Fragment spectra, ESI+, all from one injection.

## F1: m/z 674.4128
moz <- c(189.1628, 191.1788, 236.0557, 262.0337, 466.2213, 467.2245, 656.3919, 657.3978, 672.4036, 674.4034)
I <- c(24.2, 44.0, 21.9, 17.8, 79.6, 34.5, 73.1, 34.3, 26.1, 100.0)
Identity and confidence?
Precursor loses H2O to 656.3919. RT = 10.8 min

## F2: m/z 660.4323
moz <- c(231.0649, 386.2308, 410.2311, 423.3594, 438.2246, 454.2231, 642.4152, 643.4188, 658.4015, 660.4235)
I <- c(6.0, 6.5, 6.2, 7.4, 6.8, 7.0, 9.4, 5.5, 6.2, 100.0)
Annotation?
Ranked ion formulas (unconfirmed): C41H58NO6+ 0.14. Precursor loses H2O to 642.4152. RT = 10.8 min

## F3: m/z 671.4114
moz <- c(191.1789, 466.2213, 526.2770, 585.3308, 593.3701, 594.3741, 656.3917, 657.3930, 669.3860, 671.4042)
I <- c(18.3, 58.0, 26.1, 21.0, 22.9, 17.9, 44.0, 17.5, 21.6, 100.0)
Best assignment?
No annotation. RT = 10.9 min

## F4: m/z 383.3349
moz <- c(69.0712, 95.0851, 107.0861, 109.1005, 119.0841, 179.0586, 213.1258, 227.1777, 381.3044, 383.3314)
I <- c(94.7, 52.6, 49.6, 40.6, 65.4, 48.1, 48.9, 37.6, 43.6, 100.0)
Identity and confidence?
Best ion formula, uncertain: C27H43O+. RT = 10.9 min

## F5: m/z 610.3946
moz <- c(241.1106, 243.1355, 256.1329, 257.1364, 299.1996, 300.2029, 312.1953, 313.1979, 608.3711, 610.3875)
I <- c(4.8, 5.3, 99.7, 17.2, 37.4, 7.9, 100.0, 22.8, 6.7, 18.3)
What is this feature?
Ranked ion formulas (unconfirmed): C32H56N3O6S+ 0.15. RT = 11.0 min

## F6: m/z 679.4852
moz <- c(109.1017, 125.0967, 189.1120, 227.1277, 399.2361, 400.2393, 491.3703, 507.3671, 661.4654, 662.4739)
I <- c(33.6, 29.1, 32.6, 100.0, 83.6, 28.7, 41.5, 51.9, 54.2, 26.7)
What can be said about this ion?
Precursor loses H2O to 661.4654. Small ions: 125.0967 C8H13O+, 109.1017 C8H13+. RT = 11.1 min

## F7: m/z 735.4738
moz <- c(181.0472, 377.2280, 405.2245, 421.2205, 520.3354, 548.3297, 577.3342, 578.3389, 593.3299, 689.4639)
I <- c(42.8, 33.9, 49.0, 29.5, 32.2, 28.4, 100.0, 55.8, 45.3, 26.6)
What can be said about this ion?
Unassigned. RT = 11.1 min

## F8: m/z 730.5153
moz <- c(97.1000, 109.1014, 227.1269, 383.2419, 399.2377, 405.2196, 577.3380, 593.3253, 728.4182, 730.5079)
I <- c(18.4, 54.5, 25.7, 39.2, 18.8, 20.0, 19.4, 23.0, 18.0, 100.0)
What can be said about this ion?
Small ions: 109.1014 C8H13+, 97.1000 C7H13+. RT = 11.1 min

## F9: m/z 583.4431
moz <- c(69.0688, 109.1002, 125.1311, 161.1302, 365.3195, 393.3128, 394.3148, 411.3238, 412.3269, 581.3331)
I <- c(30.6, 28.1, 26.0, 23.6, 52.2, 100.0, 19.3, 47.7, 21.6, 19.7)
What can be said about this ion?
Small ions: 125.1311 C9H17+, 69.0688 C5H9+. RT = 11.1 min

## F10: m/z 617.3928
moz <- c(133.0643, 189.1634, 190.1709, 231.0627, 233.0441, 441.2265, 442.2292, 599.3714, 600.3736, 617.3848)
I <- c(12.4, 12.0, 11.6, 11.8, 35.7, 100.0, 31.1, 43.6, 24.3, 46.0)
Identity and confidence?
No confident match or formula. RT = 11.2 min

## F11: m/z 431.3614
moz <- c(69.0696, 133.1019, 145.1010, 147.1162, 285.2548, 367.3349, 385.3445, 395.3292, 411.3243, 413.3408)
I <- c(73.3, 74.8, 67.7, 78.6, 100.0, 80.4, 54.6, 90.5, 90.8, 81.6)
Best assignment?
Small ions: 147.1162 C11H15+, 145.1010 C11H13+, 69.0696 C5H9+. RT = 11.2 min

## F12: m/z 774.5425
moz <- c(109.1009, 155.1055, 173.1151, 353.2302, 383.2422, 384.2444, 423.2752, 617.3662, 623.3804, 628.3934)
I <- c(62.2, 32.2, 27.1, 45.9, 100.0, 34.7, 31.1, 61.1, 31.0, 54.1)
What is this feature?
Small ions: 109.1009 C8H13+. RT = 11.2 min

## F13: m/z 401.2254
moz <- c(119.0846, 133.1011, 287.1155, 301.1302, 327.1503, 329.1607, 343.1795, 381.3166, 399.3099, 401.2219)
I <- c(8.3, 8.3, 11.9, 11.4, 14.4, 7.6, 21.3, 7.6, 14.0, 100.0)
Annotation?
Small ions: 119.0846 C9H11+. RT = 11.2 min

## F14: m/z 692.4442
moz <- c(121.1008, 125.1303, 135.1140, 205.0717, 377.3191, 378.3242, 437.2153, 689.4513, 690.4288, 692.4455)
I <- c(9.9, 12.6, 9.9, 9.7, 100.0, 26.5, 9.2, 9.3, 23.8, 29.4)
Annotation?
Best ion formula, uncertain: C38H62NO10+. RT = 11.2 min.
Peak assignments: m/z 437.2153 C23H33O8+; m/z 377.3191 C28H41+

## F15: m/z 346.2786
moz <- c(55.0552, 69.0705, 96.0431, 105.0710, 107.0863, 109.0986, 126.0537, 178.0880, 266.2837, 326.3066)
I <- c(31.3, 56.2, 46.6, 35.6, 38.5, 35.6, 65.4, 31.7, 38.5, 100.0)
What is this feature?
Small ions: 107.0863 C8H11+, 69.0705 C5H9+, 55.0552 C4H7+. RT = 11.3 min

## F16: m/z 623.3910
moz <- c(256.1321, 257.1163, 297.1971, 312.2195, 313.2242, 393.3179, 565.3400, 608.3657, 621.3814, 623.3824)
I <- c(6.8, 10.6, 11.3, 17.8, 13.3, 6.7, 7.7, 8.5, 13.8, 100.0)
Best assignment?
Unassigned. RT = 11.3 min

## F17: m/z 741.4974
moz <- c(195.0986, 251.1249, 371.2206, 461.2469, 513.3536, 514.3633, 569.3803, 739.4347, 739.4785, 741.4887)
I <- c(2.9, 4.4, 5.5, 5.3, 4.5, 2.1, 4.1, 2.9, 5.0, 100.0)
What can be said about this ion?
Ranked ion formulas (unconfirmed): C42H70NaO9+ 0.13. RT = 11.3 min

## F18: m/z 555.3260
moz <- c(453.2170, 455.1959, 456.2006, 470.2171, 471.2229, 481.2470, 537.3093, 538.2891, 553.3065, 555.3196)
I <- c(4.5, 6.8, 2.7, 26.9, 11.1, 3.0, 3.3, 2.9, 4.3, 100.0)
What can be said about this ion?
Precursor loses H2O to 537.3093. RT = 11.4 min

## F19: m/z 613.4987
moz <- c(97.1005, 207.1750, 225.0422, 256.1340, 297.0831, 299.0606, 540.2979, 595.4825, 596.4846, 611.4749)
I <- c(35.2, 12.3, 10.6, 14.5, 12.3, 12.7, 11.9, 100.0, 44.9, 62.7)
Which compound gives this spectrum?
Precursor loses H2O to 595.4825. Small ions: 97.1005 C7H13+. RT = 11.4 min

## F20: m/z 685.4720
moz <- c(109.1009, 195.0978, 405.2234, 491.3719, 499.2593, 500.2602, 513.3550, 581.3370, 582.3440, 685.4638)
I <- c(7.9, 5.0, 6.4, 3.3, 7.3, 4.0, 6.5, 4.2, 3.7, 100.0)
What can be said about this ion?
Small ions: 109.1009 C8H13+. RT = 11.4 min

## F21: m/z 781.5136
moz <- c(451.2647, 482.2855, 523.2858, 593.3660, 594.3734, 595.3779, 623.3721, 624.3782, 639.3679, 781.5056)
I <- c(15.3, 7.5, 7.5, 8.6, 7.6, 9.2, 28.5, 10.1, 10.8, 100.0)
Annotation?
No annotation. RT = 11.5 min

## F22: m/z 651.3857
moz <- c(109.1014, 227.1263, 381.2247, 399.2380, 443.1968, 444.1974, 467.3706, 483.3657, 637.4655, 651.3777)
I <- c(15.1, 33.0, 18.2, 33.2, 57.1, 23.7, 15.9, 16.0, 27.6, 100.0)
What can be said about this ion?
Small ions: 109.1014 C8H13+. RT = 11.5 min

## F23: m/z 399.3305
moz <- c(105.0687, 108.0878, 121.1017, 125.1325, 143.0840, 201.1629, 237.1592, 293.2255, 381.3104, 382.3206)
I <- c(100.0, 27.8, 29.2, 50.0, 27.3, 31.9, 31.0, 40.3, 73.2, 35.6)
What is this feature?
Ion formula C27H43O2+; adduct and structure open. RT = 11.5 min

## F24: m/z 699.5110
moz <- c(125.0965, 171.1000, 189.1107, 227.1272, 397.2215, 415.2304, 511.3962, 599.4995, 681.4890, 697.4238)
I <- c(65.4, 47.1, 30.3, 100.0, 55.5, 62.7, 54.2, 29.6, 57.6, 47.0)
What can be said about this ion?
C39H71O10+; most likely C39H70O10 as [M+H]+. No structure assigned. RT = 11.6 min.
Peak assignments: m/z 681.4890 C39H69O9+ loss of H2O; m/z 511.3962 C30H55O6+; m/z 415.2304 C21H35O8+; m/z 397.2215 C21H33O7+; m/z 227.1272 C12H19O4+; m/z 189.1107 C9H17O4+; m/z 171.1000 C9H15O3+; m/z 125.0965 C8H13O+

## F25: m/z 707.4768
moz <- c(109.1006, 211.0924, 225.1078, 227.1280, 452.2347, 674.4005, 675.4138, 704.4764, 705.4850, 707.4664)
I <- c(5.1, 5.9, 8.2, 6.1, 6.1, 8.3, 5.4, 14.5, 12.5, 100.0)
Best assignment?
Small ions: 109.1006 C8H13+. RT = 11.6 min

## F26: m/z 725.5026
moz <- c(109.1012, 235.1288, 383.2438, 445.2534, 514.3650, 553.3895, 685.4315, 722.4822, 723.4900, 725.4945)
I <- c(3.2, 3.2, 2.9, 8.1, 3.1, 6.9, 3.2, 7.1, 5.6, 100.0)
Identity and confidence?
Small ions: 109.1012 C8H13+. RT = 11.7 min

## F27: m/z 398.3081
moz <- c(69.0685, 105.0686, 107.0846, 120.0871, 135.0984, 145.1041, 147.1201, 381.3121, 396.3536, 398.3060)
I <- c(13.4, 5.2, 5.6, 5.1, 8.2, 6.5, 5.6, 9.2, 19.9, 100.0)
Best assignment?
Small ions: 107.0846 C8H11+. RT = 11.7 min

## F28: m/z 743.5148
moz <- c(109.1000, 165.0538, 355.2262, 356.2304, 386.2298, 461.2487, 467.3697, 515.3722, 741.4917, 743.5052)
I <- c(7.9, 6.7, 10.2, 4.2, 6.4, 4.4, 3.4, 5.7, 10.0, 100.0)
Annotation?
Unassigned. RT = 11.7 min

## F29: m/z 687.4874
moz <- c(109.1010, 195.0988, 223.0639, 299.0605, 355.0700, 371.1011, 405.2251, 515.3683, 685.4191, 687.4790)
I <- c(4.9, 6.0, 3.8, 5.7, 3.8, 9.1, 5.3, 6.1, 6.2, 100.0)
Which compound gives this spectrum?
Small ions: 109.1010 C8H13+. RT = 11.7 min

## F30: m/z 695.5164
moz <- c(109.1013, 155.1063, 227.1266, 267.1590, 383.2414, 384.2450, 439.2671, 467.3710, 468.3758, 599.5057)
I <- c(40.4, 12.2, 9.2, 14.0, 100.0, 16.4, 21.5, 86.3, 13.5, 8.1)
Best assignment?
Small ions: 109.1013 C8H13+. RT = 11.7 min

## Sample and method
Source: Stachybotrys
MS platform: Xevo G2 Q-Tof
Sample metadata: treatment: SAHA (HDAC inhibitor)
Data set: Stachybotrys at
MassIVE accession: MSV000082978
